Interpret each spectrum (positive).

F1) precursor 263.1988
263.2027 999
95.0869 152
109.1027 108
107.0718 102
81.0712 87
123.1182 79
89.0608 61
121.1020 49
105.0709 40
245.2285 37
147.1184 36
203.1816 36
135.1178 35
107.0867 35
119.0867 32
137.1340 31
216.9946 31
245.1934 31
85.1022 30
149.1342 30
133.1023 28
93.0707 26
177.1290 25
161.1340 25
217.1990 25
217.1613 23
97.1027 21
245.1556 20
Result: Not annotated. Eluted at 316 s.

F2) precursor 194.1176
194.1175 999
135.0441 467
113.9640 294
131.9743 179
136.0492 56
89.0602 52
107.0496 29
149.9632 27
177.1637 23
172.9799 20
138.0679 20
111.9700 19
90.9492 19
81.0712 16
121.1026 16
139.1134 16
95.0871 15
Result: The ion is C11H16NO2+. This scan alone may not settle the call. Eluted at 312 s.

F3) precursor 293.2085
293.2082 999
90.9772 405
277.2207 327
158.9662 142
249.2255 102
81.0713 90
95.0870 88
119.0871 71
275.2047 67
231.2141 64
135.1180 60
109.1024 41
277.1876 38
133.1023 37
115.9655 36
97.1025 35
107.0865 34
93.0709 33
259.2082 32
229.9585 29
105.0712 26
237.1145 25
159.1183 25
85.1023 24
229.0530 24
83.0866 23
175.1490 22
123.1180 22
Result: Best ion formula, uncertain: C16H30NaO3+. Another ion of the same compound would help confirm this. Eluted at 313 s.

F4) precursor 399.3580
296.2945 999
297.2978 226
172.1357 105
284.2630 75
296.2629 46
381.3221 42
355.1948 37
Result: The ion is C23H47N2O3+. This scan alone may not settle the call. Eluted at 311 s.

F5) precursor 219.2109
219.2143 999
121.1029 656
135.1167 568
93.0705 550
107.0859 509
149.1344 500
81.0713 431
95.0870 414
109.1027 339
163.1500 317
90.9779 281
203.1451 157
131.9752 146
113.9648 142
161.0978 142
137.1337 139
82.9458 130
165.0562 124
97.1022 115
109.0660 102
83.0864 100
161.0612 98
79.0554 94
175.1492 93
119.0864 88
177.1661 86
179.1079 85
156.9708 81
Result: The ion is C16H27+. This scan alone may not settle the call. Eluted at 313 s.

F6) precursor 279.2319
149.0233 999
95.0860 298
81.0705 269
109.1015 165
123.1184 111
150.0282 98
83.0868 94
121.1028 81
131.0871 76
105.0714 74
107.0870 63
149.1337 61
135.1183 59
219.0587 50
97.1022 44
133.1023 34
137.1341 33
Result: The ion is C18H31O2+. This scan alone may not settle the call. Much of the strong signal is not assigned to this ion. Eluted at 316 s.

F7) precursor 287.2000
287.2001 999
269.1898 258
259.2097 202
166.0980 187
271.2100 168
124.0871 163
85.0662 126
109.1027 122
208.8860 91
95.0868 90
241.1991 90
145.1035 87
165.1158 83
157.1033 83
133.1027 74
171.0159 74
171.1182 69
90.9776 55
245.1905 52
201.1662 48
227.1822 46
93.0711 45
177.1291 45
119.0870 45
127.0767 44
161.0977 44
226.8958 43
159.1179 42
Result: Best ion formula, uncertain: C19H27O2+. This scan alone may not settle the call. Eluted at 312 s.

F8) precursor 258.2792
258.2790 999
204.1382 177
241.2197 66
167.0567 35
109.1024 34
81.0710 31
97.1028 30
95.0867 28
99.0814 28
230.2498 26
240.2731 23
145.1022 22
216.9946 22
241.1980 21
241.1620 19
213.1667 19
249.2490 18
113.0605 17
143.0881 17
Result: Best ion formula, uncertain: C16H36NO+. This scan alone may not settle the call. Eluted at 315 s.

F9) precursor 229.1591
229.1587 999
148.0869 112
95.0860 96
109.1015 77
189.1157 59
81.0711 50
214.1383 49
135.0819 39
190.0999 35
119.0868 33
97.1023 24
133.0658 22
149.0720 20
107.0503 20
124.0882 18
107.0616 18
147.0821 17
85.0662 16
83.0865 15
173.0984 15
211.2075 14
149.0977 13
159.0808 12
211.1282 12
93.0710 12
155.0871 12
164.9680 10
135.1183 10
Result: The ion is C16H21O+. Possibly formed in the source. Eluted at 311 s.

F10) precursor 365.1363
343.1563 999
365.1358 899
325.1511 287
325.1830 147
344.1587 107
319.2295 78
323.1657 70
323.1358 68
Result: The ion is C20H22NaO5+. This scan alone may not settle the call. Much of the strong signal is not assigned to this ion. Eluted at 317 s.

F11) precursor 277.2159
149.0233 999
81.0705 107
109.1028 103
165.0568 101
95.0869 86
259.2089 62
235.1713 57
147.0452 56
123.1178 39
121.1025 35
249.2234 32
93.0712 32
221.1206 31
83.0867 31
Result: The ion is C18H29O2+. This scan alone may not settle the call. Much of the strong signal is not assigned to this ion. Eluted at 310 s.

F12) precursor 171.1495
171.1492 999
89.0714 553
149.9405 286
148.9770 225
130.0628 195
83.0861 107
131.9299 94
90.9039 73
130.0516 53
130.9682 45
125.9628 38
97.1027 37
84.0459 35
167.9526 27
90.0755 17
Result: Ion C9H19N2O+, likely [M+H]+ of C9H18N2O; structure open. Eluted at 313 s.

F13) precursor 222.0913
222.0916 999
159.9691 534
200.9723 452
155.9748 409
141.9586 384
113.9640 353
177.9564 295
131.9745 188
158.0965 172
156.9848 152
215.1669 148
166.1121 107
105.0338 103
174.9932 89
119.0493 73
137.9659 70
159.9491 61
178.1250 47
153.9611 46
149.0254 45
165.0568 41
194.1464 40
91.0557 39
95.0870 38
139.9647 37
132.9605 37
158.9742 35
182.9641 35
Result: Reads as iron adduct ion (FeC8H22O3+). (p = 0.62). Eluted at 314 s.

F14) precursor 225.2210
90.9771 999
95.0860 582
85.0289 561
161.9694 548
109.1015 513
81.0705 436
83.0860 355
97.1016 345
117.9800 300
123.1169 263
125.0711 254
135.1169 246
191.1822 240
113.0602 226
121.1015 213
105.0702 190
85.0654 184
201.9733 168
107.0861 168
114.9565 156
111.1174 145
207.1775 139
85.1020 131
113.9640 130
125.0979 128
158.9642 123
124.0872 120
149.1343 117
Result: Ion C15H29O+, likely [M+H]+ of C15H28O; structure open. Much of the strong signal is not assigned to this ion. Eluted at 315 s.

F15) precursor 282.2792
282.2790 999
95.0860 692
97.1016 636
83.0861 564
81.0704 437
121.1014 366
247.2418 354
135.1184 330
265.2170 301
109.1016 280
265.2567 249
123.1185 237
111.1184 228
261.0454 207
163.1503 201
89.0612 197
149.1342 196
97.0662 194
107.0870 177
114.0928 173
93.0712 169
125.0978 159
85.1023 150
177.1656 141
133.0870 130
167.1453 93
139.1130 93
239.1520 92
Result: The ion is C18H36NO+. This scan alone may not settle the call. Eluted at 316 s.

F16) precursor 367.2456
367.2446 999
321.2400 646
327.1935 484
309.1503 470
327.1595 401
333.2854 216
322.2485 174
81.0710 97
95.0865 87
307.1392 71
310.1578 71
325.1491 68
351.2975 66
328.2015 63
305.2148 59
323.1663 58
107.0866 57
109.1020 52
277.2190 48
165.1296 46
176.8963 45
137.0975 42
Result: Tentatively bempedoic acid, CC(C)(CCCCCC(O)CCCCCC(C)(C)C(=O)O)C(=O)O or a related isomer (C19H36O5, [M+Na]+). Eluted at 311 s.

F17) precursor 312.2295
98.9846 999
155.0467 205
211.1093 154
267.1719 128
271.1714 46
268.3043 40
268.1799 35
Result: Ion C14H35NO4P+, likely [M+NH4]+ of C14H31O4P; structure open. Likely class: Organic phosphoric acids and derivatives. (p = 0.71). Eluted at 314 s.
Possible structures for C14H31O4P [M+NH4]+ (probability): dibutyl hexyl phosphate, CCCCCCOP(=O)(OCCCC)OCCCC (0.11); butyl ethyl octyl phosphate, CCCCCCCCOP(=O)(OCC)OCCCC (0.04); not listed (0.85)
Fragment ions: 267.1719 C12H28O4P+ (loss of C2H7N); 211.1093 C8H20O4P+; 155.0467 C4H12O4P+; 98.9846 H4O4P+

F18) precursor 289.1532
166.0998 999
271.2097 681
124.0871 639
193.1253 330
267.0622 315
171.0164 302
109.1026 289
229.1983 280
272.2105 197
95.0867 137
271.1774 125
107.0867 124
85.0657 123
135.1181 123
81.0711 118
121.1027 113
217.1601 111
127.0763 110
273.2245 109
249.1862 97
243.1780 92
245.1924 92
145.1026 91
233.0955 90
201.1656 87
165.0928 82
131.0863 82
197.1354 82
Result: Small ions: 131.0863 C10H11+, 127.0763 C7H11O2+, 124.0871 C6H10N3+, 85.0657 C5H9O+. Eluted at 313 s.

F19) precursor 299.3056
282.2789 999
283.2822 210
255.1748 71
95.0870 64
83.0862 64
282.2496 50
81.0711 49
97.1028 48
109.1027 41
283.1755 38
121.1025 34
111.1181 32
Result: The ion is C18H39N2O+. Another ion of the same compound would help confirm this. Eluted at 314 s.

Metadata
Listed for the study as a whole: Homo sapiens, environmental samples
MS platform: Orbitrap (Q-Exactive)
Preparation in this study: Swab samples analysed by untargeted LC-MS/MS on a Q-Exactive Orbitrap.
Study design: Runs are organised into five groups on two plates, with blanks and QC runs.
Material: swab
Repository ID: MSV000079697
